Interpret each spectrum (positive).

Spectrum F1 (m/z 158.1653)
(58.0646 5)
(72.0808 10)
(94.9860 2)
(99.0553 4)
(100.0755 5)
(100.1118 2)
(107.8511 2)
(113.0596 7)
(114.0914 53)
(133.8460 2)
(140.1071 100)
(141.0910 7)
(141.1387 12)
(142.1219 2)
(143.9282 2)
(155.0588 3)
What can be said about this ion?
Low-mass fragments fit 141.1387 C8H17N2+, 72.0808 C4H10N+, 58.0646 C3H8N+. Retention time: 48.0 min.

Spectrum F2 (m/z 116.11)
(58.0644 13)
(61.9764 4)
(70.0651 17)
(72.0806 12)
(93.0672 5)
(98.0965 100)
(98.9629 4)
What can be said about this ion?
No confident match or formula. Retention time: 47.9 min.

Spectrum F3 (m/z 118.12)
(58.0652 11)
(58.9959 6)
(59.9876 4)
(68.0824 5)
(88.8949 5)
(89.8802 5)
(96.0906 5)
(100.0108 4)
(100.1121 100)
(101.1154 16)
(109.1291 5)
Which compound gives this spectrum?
Low-mass fragments fit 58.0652 C3H8N+. Retention time: 46.5 min.

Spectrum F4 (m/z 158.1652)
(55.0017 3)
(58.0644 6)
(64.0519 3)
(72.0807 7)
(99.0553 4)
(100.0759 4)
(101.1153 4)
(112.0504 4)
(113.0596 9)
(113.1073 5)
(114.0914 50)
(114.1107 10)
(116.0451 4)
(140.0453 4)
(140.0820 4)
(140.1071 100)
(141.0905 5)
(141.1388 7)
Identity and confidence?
Low-mass fragments fit 141.1388 C8H17N2+, 113.1073 C6H13N2+, 72.0807 C4H10N+, 58.0644 C3H8N+. Retention time: 47.5 min.

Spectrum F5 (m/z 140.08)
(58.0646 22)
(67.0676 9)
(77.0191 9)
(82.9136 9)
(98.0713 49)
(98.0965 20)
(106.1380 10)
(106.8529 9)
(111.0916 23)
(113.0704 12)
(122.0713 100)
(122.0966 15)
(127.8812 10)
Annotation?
Low-mass fragments fit 113.0704 C5H9N2O+, 58.0646 C3H8N+. Retention time: 48.4 min.

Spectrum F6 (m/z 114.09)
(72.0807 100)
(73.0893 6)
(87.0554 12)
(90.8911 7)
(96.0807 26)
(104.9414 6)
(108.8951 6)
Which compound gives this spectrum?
Low-mass fragments fit 96.0807 C6H10N+, 72.0807 C4H10N+. Retention time: 46.1 min.

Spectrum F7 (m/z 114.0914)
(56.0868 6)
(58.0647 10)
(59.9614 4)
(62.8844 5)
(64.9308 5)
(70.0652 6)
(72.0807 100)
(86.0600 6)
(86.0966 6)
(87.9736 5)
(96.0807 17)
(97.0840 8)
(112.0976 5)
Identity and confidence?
Low-mass fragments fit 96.0807 C6H10N+, 86.0966 C5H12N+, 86.0600 C4H8NO+, 72.0807 C4H10N+, 70.0652 C4H8N+, 58.0647 C3H8N+. Retention time: 48.3 min.

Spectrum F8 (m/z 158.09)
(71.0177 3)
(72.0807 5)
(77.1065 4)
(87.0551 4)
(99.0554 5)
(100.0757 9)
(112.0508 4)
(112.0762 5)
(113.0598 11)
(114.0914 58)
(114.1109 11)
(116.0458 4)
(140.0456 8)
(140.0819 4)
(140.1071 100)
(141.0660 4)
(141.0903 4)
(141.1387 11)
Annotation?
Not annotated. Retention time: 47.3 min.

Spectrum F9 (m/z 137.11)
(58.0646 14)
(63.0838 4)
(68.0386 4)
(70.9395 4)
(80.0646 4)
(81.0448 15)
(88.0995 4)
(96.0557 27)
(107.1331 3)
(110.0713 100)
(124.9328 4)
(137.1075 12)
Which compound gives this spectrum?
Not annotated. Retention time: 46.5 min.

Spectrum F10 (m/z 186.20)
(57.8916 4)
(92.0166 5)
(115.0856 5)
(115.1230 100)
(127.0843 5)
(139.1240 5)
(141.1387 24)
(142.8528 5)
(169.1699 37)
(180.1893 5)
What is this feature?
Unknown. Retention time: 45.7 min.

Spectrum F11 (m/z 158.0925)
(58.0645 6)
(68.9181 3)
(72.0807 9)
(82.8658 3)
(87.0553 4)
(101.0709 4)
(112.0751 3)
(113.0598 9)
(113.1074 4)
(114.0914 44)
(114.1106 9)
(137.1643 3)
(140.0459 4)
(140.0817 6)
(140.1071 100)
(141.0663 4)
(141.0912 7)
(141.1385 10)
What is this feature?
Low-mass fragments fit 72.0807 C4H10N+, 58.0645 C3H8N+. Retention time: 45.9 min.

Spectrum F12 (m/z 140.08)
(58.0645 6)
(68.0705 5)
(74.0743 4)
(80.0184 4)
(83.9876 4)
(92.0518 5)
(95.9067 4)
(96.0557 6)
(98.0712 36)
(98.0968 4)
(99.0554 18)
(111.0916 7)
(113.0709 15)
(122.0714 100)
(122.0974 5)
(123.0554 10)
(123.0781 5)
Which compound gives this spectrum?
Low-mass fragments fit 113.0709 C5H9N2O+, 99.0554 C4H7N2O+, 58.0645 C3H8N+. Retention time: 46.7 min.

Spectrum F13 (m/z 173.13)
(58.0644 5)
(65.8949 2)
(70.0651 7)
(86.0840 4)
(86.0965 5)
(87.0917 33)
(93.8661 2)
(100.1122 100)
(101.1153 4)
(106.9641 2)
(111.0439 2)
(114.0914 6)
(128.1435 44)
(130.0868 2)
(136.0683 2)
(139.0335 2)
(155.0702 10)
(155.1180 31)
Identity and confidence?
Low-mass fragments fit 100.1122 C6H14N+, 87.0917 C4H11N2+, 70.0651 C4H8N+. Retention time: 48.6 min.

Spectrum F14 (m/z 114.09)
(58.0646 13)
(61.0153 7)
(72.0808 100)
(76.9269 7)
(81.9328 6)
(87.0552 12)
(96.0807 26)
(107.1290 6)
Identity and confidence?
Low-mass fragments fit 96.0807 C6H10N+, 72.0808 C4H10N+, 58.0646 C3H8N+. Retention time: 46.6 min.

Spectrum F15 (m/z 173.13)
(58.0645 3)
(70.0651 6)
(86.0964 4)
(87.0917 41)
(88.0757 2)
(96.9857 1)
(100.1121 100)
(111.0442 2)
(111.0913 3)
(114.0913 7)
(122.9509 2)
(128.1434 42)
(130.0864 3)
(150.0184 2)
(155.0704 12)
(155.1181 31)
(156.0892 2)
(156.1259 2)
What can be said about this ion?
Low-mass fragments fit 100.1121 C6H14N+, 87.0917 C4H11N2+, 70.0651 C4H8N+. Retention time: 47.7 min.

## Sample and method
Source given for the study: environmental samples
MS platform: LTQ Orbitrap Velos Pro
Study design: Stream water from hydraulic-fracturing-impacted and unimpacted streams was amended with the biocide DBNPA and incubated in microcosms. The study looks for DBNPA degradation products and brominated by-products over time in biotic and abiotic microcosms.
Preparation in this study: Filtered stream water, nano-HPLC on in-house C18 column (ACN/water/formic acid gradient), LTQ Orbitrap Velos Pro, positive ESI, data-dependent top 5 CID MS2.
Sample metadata: material: stream water; health: hydraulic fracturing unimpacted; setting: West Elk stream; microcosm type: biotic; time: day 28; treatment: DBNPA biocide
Title: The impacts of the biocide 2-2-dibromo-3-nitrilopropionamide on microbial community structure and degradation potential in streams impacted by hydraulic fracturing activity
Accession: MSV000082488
